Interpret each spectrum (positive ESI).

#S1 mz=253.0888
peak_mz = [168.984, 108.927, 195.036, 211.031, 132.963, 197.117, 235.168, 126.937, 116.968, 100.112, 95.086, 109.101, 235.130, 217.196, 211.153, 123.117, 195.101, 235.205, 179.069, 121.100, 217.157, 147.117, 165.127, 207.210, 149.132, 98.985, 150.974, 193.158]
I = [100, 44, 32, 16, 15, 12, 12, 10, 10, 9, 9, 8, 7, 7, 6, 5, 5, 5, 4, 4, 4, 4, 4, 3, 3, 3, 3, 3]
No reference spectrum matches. Formula: undetermined. Low-mass fragments fit 123.117 C9H15+, 109.101 C8H13+, 95.086 C7H11+. RT = 30.9 min

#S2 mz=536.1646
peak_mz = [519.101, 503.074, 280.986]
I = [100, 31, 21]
Reads as siloxane background ion. This scan alone may not settle the call. Estimated probability 0.93. RT = 31.0 min

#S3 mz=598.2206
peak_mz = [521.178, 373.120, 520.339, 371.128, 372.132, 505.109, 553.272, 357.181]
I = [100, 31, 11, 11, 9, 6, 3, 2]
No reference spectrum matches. Ranked ion formulas (unconfirmed): C30H36N3O8S+ (score 0.13, explains 63%). RT = 31.1 min

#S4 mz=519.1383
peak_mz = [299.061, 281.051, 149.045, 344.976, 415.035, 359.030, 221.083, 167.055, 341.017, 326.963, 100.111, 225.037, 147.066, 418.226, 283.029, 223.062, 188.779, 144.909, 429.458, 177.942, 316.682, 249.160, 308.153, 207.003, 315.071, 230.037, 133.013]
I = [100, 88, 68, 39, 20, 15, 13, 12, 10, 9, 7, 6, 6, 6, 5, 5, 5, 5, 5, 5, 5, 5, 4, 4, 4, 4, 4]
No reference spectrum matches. Formula: undetermined. Low-mass fragments fit 147.066 C7H7N4+, 100.111 C6H14N+. RT = 31.2 min

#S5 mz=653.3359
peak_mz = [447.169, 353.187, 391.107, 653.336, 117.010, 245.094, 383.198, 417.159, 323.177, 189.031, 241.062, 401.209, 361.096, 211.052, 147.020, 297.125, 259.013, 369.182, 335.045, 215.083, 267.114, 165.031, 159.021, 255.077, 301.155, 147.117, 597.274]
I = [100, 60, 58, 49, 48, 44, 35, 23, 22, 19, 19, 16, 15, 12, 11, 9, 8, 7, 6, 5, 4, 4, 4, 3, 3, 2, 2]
Best ion formula, uncertain: C34H55O8P2+. Estimated probability 0.57. RT = 31.2 min

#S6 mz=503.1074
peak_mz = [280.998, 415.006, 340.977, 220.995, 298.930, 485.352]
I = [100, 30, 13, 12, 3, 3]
Reads as siloxane background ion. This scan alone may not settle the call. Estimated probability 0.93. RT = 31.3 min

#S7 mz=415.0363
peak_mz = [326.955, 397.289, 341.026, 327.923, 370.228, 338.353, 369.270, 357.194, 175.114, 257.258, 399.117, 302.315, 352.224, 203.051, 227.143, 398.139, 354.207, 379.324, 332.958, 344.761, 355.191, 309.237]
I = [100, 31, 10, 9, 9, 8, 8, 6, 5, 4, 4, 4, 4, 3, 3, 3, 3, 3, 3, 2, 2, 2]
Reads as inorganic or metal-containing ion. This scan alone may not settle the call. Estimated probability 0.78. RT = 31.4 min

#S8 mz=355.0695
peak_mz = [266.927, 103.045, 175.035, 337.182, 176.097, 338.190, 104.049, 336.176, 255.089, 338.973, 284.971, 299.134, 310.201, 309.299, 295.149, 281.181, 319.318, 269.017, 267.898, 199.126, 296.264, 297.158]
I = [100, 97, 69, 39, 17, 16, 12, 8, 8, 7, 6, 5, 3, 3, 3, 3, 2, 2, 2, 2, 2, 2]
Reads as siloxane background ion. This scan alone may not settle the call. Estimated probability 0.93. RT = 31.4 min

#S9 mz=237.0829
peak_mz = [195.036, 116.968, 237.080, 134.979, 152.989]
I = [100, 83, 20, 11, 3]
Reads as calcium adduct ion (CaC8H21O3S+). Estimated probability 0.93. RT = 31.4 min

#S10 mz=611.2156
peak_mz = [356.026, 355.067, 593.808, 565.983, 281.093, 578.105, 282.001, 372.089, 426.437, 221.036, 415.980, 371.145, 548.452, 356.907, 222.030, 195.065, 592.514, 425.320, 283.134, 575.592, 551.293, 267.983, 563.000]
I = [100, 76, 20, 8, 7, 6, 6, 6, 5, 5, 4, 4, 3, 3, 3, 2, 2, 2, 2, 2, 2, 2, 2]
Reads as siloxane background ion. This scan alone may not settle the call. Estimated probability 0.93. RT = 31.5 min

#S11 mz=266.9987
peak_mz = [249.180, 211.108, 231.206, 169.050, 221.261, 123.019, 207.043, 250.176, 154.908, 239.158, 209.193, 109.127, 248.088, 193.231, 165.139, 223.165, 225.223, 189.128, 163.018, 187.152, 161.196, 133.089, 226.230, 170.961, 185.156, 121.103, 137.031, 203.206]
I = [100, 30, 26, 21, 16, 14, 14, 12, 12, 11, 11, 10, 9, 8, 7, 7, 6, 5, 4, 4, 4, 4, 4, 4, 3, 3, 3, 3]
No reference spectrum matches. Formula: undetermined. RT = 31.5 min

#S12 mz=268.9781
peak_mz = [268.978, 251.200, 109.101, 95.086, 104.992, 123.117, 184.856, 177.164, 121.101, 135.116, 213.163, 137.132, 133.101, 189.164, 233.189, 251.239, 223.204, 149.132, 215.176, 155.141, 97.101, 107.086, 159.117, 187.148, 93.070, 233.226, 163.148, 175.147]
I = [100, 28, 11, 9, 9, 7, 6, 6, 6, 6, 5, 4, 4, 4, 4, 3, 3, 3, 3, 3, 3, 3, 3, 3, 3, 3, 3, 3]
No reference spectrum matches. Formula: undetermined. RT = 31.5 min

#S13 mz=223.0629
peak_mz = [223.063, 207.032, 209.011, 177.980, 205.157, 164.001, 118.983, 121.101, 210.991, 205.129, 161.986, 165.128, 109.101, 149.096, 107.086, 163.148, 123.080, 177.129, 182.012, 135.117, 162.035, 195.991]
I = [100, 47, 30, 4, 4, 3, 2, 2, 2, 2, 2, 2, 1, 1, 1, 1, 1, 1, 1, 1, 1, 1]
Reads as siloxane background ion. This scan alone may not settle the call. Estimated probability 0.93. RT = 32.0 min

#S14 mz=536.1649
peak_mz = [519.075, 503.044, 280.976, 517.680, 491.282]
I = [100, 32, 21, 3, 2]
Reads as siloxane background ion. This scan alone may not settle the call. Estimated probability 0.93. RT = 32.1 min

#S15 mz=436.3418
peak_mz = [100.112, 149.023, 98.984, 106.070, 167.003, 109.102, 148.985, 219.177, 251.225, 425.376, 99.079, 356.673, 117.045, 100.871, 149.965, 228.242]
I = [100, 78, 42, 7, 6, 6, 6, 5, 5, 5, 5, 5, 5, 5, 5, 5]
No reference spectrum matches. Formula: undetermined. Low-mass fragments fit 109.102 C8H13+, 100.112 C6H14N+. RT = 32.3 min

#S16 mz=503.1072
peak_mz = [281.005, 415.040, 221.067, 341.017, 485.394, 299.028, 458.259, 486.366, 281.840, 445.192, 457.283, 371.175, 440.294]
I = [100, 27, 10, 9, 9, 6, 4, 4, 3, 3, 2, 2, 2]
Reads as siloxane background ion. This scan alone may not settle the call. Estimated probability 0.93. RT = 32.3 min

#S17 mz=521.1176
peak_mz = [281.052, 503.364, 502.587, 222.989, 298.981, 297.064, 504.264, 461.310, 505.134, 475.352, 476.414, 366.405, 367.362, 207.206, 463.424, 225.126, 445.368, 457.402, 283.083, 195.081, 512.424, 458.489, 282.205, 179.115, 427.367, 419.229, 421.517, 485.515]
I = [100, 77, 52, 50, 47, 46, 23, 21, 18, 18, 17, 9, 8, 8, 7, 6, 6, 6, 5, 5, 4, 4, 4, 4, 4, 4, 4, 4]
Reads as siloxane background ion. This scan alone may not settle the call. Estimated probability 0.93. RT = 32.5 min

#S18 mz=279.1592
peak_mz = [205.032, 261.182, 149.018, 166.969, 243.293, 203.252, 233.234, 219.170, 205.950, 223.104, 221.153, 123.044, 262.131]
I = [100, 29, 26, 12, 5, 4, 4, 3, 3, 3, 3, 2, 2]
Best ion formula, uncertain: C16H23O4+. This scan alone may not settle the call. Much of the strong signal is not assigned to this ion. RT = 32.5 min

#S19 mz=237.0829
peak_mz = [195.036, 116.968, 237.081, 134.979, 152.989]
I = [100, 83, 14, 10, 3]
Reads as calcium adduct ion (CaC8H21O3S+). Estimated probability 0.93. RT = 32.6 min

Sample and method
Species: Mus musculus
Mass spectrometer: LTQ Orbitrap Velos Pro
Run details: time: 4 days; material: lung; method: lipidomics LC-MS/MS positive mode, LTQ Orbitrap Velos Pro
Dataset: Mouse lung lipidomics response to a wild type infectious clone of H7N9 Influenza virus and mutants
Keywords: omics, lipidomics, H7N9
